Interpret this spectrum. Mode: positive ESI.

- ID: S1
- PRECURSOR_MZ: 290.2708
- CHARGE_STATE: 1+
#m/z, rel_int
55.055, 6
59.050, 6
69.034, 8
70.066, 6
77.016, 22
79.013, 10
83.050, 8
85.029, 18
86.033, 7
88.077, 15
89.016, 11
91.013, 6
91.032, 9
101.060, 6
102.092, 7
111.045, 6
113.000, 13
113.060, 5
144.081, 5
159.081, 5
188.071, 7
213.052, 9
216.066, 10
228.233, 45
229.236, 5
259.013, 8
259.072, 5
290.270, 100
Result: Best ion formula, uncertain: C16H36NO3+. This scan alone may not settle the call. It comes off at 114 s.

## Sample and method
Species: Homo sapiens
Acquired on: Q-Exactive
Study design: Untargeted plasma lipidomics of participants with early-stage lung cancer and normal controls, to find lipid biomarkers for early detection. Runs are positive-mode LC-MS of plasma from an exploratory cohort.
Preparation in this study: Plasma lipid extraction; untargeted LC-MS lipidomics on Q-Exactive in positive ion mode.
Clinical group: normal control
Material: plasma
Method: positive mode LC-MS, Q-Exactive
Title: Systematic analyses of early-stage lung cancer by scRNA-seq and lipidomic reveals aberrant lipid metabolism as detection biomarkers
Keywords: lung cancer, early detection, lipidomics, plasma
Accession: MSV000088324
